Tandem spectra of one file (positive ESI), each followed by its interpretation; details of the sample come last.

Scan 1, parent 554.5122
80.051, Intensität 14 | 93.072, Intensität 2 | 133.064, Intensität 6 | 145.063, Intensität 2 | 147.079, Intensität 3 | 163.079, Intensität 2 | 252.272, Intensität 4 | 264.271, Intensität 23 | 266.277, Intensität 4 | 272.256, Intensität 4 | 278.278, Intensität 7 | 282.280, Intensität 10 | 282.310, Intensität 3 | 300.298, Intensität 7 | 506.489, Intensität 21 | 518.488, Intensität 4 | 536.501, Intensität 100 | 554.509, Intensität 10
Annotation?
Precursor loses H2O to 536.501. Peaks explained: 536.501 C34H66NO3+, 264.271 C18H34N+. Tentatively the lipid Cer 34:1;O3 (C34H67NO4, [M+H]+). (p = 0.51). Eluted at 662 s.

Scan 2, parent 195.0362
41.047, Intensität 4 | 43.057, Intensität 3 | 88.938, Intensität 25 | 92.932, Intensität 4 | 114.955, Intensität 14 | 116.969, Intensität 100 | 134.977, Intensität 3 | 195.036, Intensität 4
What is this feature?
Reads as inorganic or metal-containing ion. (p = 0.80). Eluted at 637 s.

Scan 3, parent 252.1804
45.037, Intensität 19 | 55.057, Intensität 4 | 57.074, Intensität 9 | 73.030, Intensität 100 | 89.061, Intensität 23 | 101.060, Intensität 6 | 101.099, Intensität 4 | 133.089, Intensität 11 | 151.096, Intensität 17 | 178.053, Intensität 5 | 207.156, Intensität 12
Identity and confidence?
Peaks explained: 89.061 C4H9O2+, 73.030 C3H5O2+. Tentatively 2-[2-(2-butoxyethoxy)ethoxy]ethyl formate, CCCCOCCOCCOCCOC=O (C11H22O5, [M+NH4]+). Likely class: Carboxylic acids and derivatives. (p = 0.52). Eluted at 637 s.
Candidates for C11H22O5 [M+NH4]+, with the chance of each: 52% 2-[2-(2-butoxyethoxy)ethoxy]ethyl formate, CCCCOCCOCCOCCOC=O | 48% not listed

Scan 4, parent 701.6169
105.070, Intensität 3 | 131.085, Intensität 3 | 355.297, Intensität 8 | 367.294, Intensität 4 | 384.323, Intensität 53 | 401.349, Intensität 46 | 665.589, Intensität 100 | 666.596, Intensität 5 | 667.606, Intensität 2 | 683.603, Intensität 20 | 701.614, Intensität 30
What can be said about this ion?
Precursor loses H2O to 683.603. Tentative composition C44H81N2O4+. (p = 0.83). Eluted at 637 s.

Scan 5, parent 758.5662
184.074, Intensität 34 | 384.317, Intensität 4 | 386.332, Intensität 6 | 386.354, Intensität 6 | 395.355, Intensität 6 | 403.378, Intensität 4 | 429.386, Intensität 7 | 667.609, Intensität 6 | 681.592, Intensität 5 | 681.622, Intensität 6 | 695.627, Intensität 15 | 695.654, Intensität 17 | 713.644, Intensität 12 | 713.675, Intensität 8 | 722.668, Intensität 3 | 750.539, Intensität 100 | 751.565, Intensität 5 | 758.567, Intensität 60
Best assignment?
Assigned ions: 403.378 C24H51O4+, 395.355 C25H47O3+, 184.074 C5H15NO4P+. Ion formula C42H81NO8P+; adduct and structure open. Much of the strong signal is not assigned to this ion. Eluted at 644 s.

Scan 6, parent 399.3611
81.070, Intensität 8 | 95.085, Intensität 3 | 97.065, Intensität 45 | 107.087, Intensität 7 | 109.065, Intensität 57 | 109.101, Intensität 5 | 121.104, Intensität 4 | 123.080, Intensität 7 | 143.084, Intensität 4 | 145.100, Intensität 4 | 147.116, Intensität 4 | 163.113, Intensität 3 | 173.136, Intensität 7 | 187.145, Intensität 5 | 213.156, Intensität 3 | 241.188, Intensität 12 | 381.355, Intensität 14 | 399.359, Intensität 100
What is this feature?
Precursor loses H2O to 381.355. Assigned ions: 109.065 C7H9O+, 97.065 C6H9O+. Tentatively campest-4-en-3-one, CC(C)C(C)CCC(C)C1CCC2C3CCC4=CC(=O)CCC4(C)C3CCC12C (C28H46O, [M+H]+). Likely class: Steroids and steroid derivatives. (p = 0.67). Eluted at 642 s.
Candidates for C28H46O [M+H]+, with the chance of each: 67% campest-4-en-3-one, CC(C)C(C)CCC(C)C1CCC2C3CCC4=CC(=O)CCC4(C)C3CCC12C | 3% CCC(C)CCCC(C)C1CCC2C3CCC4=CC(=O)CCC4(C)C3CCC12C | 30% not listed

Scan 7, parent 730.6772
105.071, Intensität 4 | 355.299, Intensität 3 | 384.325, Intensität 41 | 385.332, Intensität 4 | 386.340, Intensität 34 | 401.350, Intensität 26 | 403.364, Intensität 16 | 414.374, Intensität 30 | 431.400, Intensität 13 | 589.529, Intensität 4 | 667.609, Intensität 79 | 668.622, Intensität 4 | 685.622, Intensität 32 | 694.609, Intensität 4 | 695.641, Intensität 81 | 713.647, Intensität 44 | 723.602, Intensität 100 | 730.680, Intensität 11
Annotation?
Precursor loses NH3 to 713.647, H2O + NH3 to 695.641, C2H7N to 685.622. Eluted at 660 s.

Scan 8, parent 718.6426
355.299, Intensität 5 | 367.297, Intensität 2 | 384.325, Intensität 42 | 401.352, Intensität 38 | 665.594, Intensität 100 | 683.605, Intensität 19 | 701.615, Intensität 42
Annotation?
Precursor loses NH3 to 701.615, H2O + NH3 to 683.605. Assigned ions: 701.615 C44H81N2O4+, 665.594 C44H77N2O2+, 401.352 C26H45N2O+. C44H84N3O4+; most likely C44H80N2O4 as [M+NH4]+. No structure assigned. (p = 0.72). Eluted at 637 s.
Candidates for C44H80N2O4 [M+NH4]+, with the chance of each: 30% CCCCCCC(O)CCCCCCCCCCC(=O)NCc1cccc(CNC(=O)CCCCCCCCCCC(O)CCCCCC)c1 | 8% CCCCCCC(O)CCCCCCCCCCC(=O)NCc1ccc(CNC(=O)CCCCCCCCCCC(O)CCCCCC)cc1 | 62% not listed

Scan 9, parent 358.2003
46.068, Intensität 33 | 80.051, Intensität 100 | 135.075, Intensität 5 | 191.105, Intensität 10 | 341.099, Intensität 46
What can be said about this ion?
Assigned ions: 191.105 C12H15O2+, 80.051 C5H6N+. Tentative composition C21H28NO4+. (p = 0.63). Eluted at 660 s.

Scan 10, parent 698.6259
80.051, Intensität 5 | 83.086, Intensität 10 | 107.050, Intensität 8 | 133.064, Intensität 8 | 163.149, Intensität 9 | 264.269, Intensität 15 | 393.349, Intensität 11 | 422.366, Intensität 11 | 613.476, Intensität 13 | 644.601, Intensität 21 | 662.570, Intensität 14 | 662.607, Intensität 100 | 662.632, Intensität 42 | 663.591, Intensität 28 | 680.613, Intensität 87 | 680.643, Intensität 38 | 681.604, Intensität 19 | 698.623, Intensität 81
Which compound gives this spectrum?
Precursor loses H2O to 680.613, H2O + NH3 to 663.591, 2 H2O to 662.607, 3 H2O to 644.601. Tentative composition C42H84NO6+. This scan alone may not settle the call. (p = 0.81). Eluted at 659 s.

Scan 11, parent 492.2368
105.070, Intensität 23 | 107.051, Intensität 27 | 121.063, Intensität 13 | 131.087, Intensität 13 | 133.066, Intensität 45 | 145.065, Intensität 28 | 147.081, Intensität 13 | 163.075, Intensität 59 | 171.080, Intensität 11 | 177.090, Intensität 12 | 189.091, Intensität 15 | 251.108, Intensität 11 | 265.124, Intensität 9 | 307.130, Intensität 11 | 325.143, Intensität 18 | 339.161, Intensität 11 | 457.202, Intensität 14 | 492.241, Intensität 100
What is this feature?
Precursor loses H2O + NH3 to 457.202. C29H34NO6+; most likely C29H30O6 as [M+NH4]+. No structure assigned. (p = 0.94). Eluted at 637 s.
Candidates for C29H30O6 [M+NH4]+, with the chance of each: 9% c1ccc(OCC2CO2)c(Cc2cccc(Cc3ccccc3OCC3CO3)c2OCC2CO2)c1 | 6% CC(c1ccc(OCC2CO2)cc1)(c1ccc(OCC2CO2)cc1)c1ccc(OCC2CO2)cc1 | 4% c1cc(OCC2CO2)ccc1Cc1ccc(Cc2ccc(OCC3CO3)cc2)c(OCC2CO2)c1 | 81% not listed

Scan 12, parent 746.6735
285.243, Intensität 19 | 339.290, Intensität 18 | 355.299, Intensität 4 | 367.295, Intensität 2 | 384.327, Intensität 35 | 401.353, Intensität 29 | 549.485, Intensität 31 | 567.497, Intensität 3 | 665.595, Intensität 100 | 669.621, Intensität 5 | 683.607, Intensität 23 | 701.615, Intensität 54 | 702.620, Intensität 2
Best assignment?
Precursor loses C2H7N to 701.615. Formula candidates: C47H88NO5+ 0.11. Eluted at 663 s.

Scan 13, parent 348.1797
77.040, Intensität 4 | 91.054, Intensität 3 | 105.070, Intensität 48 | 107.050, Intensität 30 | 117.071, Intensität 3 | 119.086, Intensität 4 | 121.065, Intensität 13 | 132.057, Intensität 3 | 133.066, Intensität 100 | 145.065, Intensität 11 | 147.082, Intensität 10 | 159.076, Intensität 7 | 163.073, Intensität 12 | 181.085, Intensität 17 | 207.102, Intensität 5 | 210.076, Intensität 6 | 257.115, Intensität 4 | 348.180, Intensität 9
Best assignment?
Fragment formulas: 133.066 C9H9O+, 107.050 C7H7O+, 105.070 C8H9+. C19H26NO5+; most likely C19H22O5 as [M+NH4]+. No structure assigned. (p = 0.74). Eluted at 659 s.
Candidates for C19H22O5 [M+NH4]+, with the chance of each: 14% OCC(O)COc1ccc(Cc2ccc(OCC3CO3)cc2)cc1 | 6% OCC(O)COc1ccccc1Cc1ccccc1OCC1CO1 | 5% OCC(O)COc1ccccc1Cc1ccc(OCC2CO2)cc1 | 75% not listed

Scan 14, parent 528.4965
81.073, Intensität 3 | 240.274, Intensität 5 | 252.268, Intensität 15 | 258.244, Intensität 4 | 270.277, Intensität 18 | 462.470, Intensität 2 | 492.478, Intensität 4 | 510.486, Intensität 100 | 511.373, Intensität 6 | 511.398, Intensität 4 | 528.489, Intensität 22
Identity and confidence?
Precursor loses H2O to 510.486. Fragment formulas: 510.486 C32H64NO3+, 492.478 C32H62NO2+, 270.277 C17H36NO+, 258.244 C15H32NO2+, 252.268 C17H34N+. Tentatively the lipid Cer 32:0;O3 (C32H65NO4, [M+H]+). (p = 0.60). Eluted at 640 s.

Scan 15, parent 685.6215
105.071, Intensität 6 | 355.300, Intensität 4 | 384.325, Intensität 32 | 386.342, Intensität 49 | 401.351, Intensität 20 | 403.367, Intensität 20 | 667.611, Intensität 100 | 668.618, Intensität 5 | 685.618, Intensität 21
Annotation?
Precursor loses H2O to 667.611. Peaks explained: 667.611 C44H79N2O2+, 403.367 C26H47N2O+, 401.351 C26H45N2O+, 386.342 C26H44NO+, 384.325 C26H42NO+, 105.071 C8H9+. C44H81N2O3+; most likely C44H80N2O3 as [M+H]+. No structure assigned. (p = 0.88). Eluted at 659 s.
Candidates for C44H80N2O3 [M+H]+, with the chance of each: 23% CCCCCCCCCCCCCCCCCC(=O)NCc1cccc(CNC(=O)CCCCCCCCCCC(O)CCCCCC)c1 | 3% CCCCCCCCCCCCCCCCCC(=O)NCc1cccc(CNC(=O)CCCCCCCCCCCCCCCCCO)c1 (in silico) | 74% not listed

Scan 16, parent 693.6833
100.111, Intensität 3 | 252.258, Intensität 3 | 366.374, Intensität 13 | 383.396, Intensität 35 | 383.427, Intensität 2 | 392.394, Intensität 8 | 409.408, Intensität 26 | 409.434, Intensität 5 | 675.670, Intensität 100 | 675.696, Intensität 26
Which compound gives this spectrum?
Precursor loses H2O to 675.670. C44H89N2O3+; most likely C44H88N2O3 as [M+H]+. No structure assigned. This scan alone may not settle the call. (p = 0.78). Eluted at 646 s.

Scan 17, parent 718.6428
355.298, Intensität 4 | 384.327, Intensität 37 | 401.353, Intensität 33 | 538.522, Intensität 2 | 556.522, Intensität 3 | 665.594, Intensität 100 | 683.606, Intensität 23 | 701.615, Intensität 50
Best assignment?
Precursor loses NH3 to 701.615, H2O + NH3 to 683.606. C44H84N3O4+; most likely C44H80N2O4 as [M+NH4]+. No structure assigned. (p = 0.72). Eluted at 642 s.
Candidates for C44H80N2O4 [M+NH4]+, with the chance of each: 30% CCCCCCC(O)CCCCCCCCCCC(=O)NCc1cccc(CNC(=O)CCCCCCCCCCC(O)CCCCCC)c1 | 8% CCCCCCC(O)CCCCCCCCCCC(=O)NCc1ccc(CNC(=O)CCCCCCCCCCC(O)CCCCCC)cc1 | 62% not listed

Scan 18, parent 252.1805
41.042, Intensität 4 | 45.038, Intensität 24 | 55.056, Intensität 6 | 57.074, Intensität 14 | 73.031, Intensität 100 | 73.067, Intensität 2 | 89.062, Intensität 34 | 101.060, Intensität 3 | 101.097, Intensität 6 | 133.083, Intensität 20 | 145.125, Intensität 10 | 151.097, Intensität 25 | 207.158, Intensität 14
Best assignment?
Precursor loses CH3NO to 207.158. Ion formula C11H26NO5+; adduct and structure open. Another ion of the same compound would help confirm this. Much of the strong signal is not assigned to this ion. Eluted at 642 s.

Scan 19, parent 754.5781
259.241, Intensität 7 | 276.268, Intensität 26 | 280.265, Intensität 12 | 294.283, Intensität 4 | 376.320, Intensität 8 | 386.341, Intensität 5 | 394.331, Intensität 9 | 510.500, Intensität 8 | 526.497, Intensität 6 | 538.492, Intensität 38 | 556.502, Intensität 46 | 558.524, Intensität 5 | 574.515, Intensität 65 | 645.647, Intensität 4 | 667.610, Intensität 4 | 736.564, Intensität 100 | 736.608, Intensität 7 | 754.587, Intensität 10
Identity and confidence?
Precursor loses H2O to 736.564, C6H12O6 to 574.515. Fragment formulas: 394.331 C24H44NO3+, 280.265 C18H34NO+, 276.268 C19H34N+. Ion formula C43H80NO9+; adduct and structure open. (p = 1.00). Eluted at 660 s.

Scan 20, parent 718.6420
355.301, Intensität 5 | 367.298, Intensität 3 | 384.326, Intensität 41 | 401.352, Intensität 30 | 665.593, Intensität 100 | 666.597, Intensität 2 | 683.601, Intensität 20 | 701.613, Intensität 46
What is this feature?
Precursor loses NH3 to 701.613. Main product ions: 701.613 C44H81N2O4+, 665.593 C44H77N2O2+, 401.352 C26H45N2O+, 355.301 C25H39O+. C44H84N3O4+; most likely C44H80N2O4 as [M+NH4]+. No structure assigned. (p = 0.72). Eluted at 635 s.
Candidates for C44H80N2O4 [M+NH4]+, with the chance of each: 30% CCCCCCC(O)CCCCCCCCCCC(=O)NCc1cccc(CNC(=O)CCCCCCCCCCC(O)CCCCCC)c1 | 8% CCCCCCC(O)CCCCCCCCCCC(=O)NCc1ccc(CNC(=O)CCCCCCCCCCC(O)CCCCCC)cc1 | 62% not listed

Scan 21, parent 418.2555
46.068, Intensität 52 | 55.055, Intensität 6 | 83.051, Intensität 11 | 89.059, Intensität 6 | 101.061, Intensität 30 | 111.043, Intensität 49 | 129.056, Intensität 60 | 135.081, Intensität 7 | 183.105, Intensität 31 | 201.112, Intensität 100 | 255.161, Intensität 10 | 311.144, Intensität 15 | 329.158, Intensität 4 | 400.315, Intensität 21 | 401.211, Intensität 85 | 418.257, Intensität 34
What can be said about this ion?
Small ions: 89.059 C4H9O2+, 83.051 C5H7O+, 55.055 C4H7+. Eluted at 662 s.

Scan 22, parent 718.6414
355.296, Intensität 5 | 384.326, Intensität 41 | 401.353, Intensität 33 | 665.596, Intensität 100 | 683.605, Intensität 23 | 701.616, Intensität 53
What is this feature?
Precursor loses NH3 to 701.616, H2O + NH3 to 683.605. Fragments: 701.616 C44H81N2O4+, 683.605 C44H79N2O3+, 665.596 C44H77N2O2+, 401.353 C26H45N2O+, 355.296 C20H39N2O3+. C44H84N3O4+; most likely C44H80N2O4 as [M+NH4]+. No structure assigned. (p = 0.72). Eluted at 660 s.
Candidates for C44H80N2O4 [M+NH4]+, with the chance of each: 30% CCCCCCC(O)CCCCCCCCCCC(=O)NCc1cccc(CNC(=O)CCCCCCCCCCC(O)CCCCCC)c1 | 8% CCCCCCC(O)CCCCCCCCCCC(=O)NCc1ccc(CNC(=O)CCCCCCCCCCC(O)CCCCCC)cc1 | 62% not listed

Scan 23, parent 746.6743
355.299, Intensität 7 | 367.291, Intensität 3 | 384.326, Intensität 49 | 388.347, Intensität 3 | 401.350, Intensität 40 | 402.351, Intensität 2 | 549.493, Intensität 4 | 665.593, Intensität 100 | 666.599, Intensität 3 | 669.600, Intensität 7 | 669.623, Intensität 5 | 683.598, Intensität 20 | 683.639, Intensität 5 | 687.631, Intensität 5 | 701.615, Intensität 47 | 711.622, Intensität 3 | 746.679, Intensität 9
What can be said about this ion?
Precursor loses C2H7N to 701.615. Formula candidates: C47H88NO5+ 0.11. Eluted at 635 s.

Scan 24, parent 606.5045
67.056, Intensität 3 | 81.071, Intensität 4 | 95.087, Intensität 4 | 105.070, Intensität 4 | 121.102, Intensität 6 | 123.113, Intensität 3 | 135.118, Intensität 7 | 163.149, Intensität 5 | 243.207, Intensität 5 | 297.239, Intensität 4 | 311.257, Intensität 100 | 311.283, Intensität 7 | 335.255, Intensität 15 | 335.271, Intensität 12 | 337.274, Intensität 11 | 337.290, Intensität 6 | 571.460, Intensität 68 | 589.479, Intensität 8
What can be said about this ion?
Tentative composition C37H68NO5+. Eluted at 640 s.

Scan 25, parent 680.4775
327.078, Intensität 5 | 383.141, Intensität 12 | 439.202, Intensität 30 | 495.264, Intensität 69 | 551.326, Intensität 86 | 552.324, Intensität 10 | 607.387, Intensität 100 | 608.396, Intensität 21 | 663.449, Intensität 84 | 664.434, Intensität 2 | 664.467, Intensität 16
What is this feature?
Precursor loses NH3 to 663.449. Peaks explained: 663.449 C42H64O4P+, 607.387 C38H56O4P+, 551.326 C34H48O4P+, 495.264 C30H40O4P+, 439.202 C26H32O4P+, 383.141 C22H24O4P+. [M+NH4]+ of C42H63O4P, probably Tris(2,4-di-tert-butylphenyl)phosphate, CC(C)(C)c1ccc(OP(=O)(Oc2ccc(C(C)(C)C)cc2C(C)(C)C)Oc2ccc(C(C)(C)C)cc2C(C)(C)C)c(C(C)(C)C)c1. Likely class: Organic phosphoric acids and derivatives. (p = 0.71). Eluted at 652 s.
Candidates for C42H63O4P [M+NH4]+, with the chance of each: 71% Tris(2,4-di-tert-butylphenyl)phosphate, CC(C)(C)c1ccc(OP(=O)(Oc2ccc(C(C)(C)C)cc2C(C)(C)C)Oc2ccc(C(C)(C)C)cc2C(C)(C)C)c(C(C)(C)C)c1 | 4% tris(3,5-ditert-butylphenyl) phosphate, CC(C)(C)c1cc(OP(=O)(Oc2cc(C(C)(C)C)cc(C(C)(C)C)c2)Oc2cc(C(C)(C)C)cc(C(C)(C)C)c2)cc(C(C)(C)C)c1 | 25% not listed

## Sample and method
Instrument: TripleTOF 5600
Sample: method: positive mode, TripleTOF 5600; run type: pooled QC
Study: Nitrogen deposition soil samples
Tags: untargeted soil metabolomics
